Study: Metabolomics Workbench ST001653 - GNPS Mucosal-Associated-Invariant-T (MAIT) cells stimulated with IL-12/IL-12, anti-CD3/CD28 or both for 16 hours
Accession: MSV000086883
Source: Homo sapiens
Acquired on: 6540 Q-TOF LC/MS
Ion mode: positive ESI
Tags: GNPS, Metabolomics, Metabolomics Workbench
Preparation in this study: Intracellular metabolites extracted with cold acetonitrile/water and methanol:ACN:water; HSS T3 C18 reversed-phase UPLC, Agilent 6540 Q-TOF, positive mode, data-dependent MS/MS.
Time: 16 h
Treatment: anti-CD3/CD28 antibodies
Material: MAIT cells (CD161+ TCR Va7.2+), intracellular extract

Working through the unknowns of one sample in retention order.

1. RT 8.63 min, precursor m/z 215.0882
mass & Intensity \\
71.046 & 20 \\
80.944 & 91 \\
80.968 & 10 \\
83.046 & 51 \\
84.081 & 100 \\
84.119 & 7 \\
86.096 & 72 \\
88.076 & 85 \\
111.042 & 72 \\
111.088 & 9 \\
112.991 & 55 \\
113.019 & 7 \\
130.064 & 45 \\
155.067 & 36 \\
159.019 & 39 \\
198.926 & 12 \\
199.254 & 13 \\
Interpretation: Precursor loses C2H4O2 to 155.067, C5H8O4 to 83.046. No formula scored well. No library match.

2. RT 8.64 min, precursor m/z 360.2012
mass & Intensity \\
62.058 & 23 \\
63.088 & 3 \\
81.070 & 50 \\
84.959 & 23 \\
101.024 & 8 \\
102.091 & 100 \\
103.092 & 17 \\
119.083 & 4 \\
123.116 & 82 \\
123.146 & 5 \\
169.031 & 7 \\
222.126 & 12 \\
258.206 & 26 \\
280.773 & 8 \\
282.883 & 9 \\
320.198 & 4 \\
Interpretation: C17H30NO7+; most likely C17H29NO7 as [M+H]+. No structure assigned. Estimated probability 0.86.
Peaks:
81.070: C6H9+
101.024: C4H5O3+
102.091: C5H12NO+
123.116: C9H15+
222.126: C13H18O3+•
258.206: C14H28NO3+
Candidates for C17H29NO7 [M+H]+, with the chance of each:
CC1(C)CC(OC(=O)CC(CC(=O)O)C(=O)O)CC(C)(C)N1CCO (in silico), p=13%
not listed, p=87%

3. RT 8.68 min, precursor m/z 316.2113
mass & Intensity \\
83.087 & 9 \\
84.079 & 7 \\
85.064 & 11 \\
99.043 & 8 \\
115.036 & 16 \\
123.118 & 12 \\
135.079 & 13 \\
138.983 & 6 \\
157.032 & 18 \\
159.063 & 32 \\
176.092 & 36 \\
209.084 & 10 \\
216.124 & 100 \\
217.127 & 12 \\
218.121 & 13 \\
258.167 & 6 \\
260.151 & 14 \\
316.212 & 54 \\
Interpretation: Best ion formula, uncertain: C16H30NO5+. This scan alone may not settle the call.

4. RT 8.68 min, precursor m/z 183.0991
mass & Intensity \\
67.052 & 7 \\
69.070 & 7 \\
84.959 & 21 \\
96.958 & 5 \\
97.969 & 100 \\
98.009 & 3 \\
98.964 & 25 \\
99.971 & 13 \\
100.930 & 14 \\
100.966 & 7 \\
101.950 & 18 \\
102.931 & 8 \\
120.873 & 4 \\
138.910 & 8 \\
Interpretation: Reads as inorganic or metal-containing ion. Estimated probability 0.80.

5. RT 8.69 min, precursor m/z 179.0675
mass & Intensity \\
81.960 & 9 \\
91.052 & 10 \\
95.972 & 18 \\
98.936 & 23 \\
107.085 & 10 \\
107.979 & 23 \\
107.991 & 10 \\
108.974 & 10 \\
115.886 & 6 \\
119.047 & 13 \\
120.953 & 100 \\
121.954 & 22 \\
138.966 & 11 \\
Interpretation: Precursor loses C2H4O2 to 119.047. By mass alone: 107.085 C8H11+. No formula scored well. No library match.

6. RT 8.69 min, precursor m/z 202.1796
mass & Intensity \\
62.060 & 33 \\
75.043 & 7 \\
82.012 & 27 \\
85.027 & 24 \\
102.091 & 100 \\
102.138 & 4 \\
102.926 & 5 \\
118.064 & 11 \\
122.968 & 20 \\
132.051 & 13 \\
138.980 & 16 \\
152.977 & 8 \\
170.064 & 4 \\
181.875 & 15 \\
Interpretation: Likely 4-Hydroxy-1-(2-hydroxyethyl)-2,2,6,6-tetramethylpiperidine, CC1(C)CC(O)CC(C)(C)N1CCO (C11H23NO2, [M+H]+). Estimated probability 0.83.
Peaks:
62.060: C2H8NO+
75.043: C3H7O2+
102.091: C5H12NO+
Candidates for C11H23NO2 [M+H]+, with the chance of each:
4-Hydroxy-1-(2-hydroxyethyl)-2,2,6,6-tetramethylpiperidine, CC1(C)CC(O)CC(C)(C)N1CCO, p=83%
not listed, p=17%

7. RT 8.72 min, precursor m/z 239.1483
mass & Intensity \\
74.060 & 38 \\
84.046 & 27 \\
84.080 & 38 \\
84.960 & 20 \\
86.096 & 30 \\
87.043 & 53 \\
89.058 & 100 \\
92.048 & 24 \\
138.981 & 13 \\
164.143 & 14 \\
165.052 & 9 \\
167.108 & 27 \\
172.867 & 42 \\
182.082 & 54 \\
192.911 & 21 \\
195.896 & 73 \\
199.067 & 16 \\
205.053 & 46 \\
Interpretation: By mass alone: 86.096 C5H12N+, 84.080 C5H10N+, 74.060 C3H8NO+. No formula scored well. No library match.

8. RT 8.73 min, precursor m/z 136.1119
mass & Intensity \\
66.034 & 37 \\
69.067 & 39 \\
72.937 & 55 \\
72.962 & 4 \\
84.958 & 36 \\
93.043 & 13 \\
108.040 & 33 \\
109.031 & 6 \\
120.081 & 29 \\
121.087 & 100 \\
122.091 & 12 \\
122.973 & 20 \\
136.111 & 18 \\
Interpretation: Best ion formula, uncertain: C9H14N+. Much of the strong signal is not assigned to this ion.

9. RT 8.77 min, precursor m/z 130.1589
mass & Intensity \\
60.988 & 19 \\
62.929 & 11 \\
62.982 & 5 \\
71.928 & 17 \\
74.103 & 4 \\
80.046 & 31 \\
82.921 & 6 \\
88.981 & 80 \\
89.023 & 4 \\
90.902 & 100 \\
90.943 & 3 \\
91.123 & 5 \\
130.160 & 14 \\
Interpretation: Best ion formula, uncertain: C8H20N+. Much of the strong signal is not assigned to this ion.

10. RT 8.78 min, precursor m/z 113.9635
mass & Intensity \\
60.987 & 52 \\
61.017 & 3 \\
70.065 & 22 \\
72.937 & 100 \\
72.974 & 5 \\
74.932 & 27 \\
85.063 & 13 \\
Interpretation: Reads as inorganic or metal-containing ion. Estimated probability 0.80.

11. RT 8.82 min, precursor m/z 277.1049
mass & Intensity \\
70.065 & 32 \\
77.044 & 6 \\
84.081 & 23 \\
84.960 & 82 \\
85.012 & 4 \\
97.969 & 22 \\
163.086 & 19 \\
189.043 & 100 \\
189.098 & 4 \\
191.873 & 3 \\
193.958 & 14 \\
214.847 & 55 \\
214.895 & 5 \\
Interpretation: By mass alone: 84.081 C5H10N+, 70.065 C4H8N+. No formula scored well. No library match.

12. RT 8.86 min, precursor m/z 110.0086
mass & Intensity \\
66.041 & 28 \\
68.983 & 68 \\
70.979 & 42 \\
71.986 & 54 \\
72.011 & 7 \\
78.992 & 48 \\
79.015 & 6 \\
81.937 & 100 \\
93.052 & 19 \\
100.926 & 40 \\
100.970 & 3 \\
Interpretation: Reads as inorganic or metal-containing ion. Estimated probability 0.65.

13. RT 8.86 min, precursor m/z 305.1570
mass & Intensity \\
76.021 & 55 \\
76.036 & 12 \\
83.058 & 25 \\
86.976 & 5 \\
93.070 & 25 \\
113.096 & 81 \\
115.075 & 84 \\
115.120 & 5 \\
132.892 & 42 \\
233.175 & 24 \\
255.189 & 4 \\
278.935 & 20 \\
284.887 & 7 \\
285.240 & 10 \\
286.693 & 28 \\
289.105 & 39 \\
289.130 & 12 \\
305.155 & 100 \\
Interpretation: By mass alone: 115.075 C6H11O2+, 113.096 C7H13O+, 93.070 C7H9+. No formula scored well. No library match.

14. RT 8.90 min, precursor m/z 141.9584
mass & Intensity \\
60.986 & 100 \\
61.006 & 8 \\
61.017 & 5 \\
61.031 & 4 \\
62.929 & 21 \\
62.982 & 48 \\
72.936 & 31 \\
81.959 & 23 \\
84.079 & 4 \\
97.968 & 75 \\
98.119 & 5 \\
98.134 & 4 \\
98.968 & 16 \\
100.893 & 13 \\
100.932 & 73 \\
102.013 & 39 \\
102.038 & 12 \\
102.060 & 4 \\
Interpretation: Reads as inorganic or metal-containing ion. Estimated probability 0.80.

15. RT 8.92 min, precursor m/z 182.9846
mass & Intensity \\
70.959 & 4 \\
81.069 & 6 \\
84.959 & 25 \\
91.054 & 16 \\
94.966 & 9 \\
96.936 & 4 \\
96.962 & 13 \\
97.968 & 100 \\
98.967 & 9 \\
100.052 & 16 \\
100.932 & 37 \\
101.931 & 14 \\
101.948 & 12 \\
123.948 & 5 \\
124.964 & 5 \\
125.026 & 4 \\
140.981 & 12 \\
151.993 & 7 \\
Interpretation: Reads as inorganic or metal-containing ion. Estimated probability 0.65.

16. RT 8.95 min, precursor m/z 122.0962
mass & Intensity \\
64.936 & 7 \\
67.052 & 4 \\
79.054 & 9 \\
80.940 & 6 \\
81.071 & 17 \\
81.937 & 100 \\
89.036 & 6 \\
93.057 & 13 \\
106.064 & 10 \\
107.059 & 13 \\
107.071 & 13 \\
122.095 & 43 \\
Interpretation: Best ion formula, uncertain: C8H12N+. This scan alone may not settle the call. Much of the strong signal is not assigned to this ion.

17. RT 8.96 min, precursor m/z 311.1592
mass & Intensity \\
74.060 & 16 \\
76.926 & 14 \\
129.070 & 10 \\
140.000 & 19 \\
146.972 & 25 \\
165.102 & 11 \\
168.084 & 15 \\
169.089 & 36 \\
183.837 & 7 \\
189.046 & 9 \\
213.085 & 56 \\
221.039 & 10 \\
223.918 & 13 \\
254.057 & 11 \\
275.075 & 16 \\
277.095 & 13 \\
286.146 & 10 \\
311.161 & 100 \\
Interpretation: Precursor loses C6H10O4 to 165.102. By mass alone: 129.070 C10H9+, 74.060 C3H8NO+. No formula scored well. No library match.

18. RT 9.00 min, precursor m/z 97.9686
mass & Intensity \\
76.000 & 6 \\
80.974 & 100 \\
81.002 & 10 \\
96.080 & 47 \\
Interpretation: Reads as inorganic or metal-containing ion. This scan alone may not settle the call. Estimated probability 0.76.

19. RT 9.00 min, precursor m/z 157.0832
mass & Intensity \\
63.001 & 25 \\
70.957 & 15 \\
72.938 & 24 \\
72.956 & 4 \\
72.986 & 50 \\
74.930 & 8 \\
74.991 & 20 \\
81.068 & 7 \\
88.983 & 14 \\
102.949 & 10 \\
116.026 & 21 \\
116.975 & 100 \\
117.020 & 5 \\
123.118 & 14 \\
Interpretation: Reads as inorganic or metal-containing ion. This scan alone may not settle the call. Estimated probability 0.78.

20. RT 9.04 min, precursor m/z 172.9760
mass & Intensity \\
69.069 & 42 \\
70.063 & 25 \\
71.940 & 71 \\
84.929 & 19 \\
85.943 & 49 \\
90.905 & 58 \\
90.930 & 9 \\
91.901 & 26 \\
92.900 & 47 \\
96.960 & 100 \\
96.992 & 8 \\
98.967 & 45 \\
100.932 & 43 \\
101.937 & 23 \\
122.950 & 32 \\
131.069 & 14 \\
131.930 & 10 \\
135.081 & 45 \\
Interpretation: Reads as inorganic or metal-containing ion. Estimated probability 0.65.

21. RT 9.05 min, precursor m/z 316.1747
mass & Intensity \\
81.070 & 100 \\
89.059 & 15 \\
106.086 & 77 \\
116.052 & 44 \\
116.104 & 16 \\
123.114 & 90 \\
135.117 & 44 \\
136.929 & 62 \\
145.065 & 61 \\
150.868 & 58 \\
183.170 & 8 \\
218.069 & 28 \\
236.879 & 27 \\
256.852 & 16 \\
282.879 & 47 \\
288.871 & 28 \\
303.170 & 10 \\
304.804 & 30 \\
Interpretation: Best ion formula, uncertain: C15H26NO6+. Much of the strong signal is not assigned to this ion.

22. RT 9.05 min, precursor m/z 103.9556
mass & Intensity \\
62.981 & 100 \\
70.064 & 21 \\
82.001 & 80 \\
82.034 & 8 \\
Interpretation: Reads as inorganic or metal-containing ion. This scan alone may not settle the call. Estimated probability 0.77.

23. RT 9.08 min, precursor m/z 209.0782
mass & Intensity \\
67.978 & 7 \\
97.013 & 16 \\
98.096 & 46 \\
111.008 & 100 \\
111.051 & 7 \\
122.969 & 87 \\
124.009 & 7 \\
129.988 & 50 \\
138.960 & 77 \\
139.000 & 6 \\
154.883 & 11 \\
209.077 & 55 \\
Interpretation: No formula scored well. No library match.

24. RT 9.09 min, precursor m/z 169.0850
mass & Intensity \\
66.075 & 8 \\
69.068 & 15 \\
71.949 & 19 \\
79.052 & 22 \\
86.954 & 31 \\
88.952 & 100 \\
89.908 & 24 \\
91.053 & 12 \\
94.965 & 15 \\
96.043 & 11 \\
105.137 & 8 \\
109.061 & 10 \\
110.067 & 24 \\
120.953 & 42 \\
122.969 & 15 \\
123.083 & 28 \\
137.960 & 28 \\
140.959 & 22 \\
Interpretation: Ion formula C9H13O3+; adduct and structure open. This scan alone may not settle the call. Much of the strong signal is not assigned to this ion.

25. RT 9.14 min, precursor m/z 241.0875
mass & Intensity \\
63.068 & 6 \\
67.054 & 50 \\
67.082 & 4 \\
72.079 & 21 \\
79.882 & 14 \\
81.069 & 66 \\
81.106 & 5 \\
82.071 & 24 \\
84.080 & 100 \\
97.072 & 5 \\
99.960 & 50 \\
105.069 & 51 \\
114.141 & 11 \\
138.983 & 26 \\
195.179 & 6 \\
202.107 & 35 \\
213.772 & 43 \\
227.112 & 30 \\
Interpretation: By mass alone: 105.069 C8H9+, 81.069 C6H9+, 67.054 C5H7+. No formula scored well. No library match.
